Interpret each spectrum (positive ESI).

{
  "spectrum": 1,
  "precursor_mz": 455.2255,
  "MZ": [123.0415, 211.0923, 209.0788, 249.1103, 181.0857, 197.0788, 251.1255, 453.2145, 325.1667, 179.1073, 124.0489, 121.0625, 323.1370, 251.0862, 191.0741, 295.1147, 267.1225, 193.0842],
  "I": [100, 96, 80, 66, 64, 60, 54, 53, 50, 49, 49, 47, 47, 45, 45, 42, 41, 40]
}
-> Tentative composition C21H36NaO9+. The call may need more than this one scan. RT 10.3 min.
Peak assignments: 121.0625 C6H10NaO+; 179.1073 C11H15O2+; 181.0857 C10H13O3+; 211.0923 C9H16NaO4+; 251.0862 C11H16NaO5+; 267.1225 C14H19O5+ (C7H17NaO4 lost); 295.1147 C13H20NaO6+ (C8H16O3 lost)

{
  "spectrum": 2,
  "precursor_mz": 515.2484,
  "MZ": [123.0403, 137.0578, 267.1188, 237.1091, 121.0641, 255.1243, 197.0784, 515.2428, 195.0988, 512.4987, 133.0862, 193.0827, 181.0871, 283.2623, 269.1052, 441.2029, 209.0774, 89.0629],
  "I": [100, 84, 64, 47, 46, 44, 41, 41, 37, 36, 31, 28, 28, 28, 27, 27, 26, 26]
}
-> Tentative composition C21H35N6O9+. The call may need more than this one scan. RT 10.5 min.
Peak assignments: 121.0641 C8H9O+; 133.0862 C6H13O3+; 195.0988 C7H11N6O+; 255.1243 C14H15N4O+; 269.1052 C19H13N2+; 515.2428 C21H35N6O9+ precursor

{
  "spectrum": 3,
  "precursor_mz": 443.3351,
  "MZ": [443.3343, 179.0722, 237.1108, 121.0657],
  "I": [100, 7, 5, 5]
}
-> Ion formula C23H48NaO6+; adduct and structure open. Another ion of the same compound would help confirm this. RT 7.6 min.

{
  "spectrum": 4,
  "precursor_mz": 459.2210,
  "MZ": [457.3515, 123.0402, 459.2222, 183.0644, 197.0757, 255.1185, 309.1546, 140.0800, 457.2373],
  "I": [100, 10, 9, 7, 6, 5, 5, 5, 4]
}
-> Tentative composition C20H36NaO10+. Another ion of the same compound would help confirm this. Much of the strong signal is not assigned to this ion. RT 11.6 min.

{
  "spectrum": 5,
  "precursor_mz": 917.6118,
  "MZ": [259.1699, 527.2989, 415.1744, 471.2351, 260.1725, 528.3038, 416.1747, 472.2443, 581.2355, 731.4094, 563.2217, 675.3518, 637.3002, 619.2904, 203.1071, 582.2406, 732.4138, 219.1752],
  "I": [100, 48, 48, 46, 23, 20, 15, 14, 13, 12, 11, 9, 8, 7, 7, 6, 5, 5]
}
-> Likely CC(C)(C)c1cc(CCC(=O)OCC(CO)(COC(=O)CCc2cc(C(C)(C)C)c(O)c(C(C)(C)C)c2)COC(=O)CCc2cc(C(C)(C)C)c(O)c(C(C)(C)C)c2)cc(C(C)(C)C)c1O (C56H84O10, [M+H]+). RT 9.4 min.
Peak assignments: 203.1071 C13H15O2+; 219.1752 C15H23O+ from *Cc1cc(C(C)(C)C)c(O)c(C(C)(C)C)c1; 259.1699 C17H23O2+; 415.1744 C23H27O7+; 471.2351 C27H35O7+; 527.2989 C31H43O7+; 563.2217 C32H35O9+; 581.2355 C32H37O10+; 619.2904 C36H43O9+; 637.3002 C36H45O10+; 675.3518 C40H51O9+; 731.4094 C44H59O9+ (C12H26O lost)
Chance of each structure for C56H84O10 [M+H]+: 72% CC(C)(C)c1cc(CCC(=O)OCC(CO)(COC(=O)CCc2cc(C(C)(C)C)c(O)c(C(C)(C)C)c2)COC(=O)CCc2cc(C(C)(C)C)c(O)c(C(C)(C)C)c2)cc(C(C)(C)C)c1O; 28% not listed

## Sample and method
MS platform: maXis
Study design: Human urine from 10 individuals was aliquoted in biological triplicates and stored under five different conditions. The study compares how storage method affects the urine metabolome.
Run type: blank
Title: Urine Storage Study 5.16.22
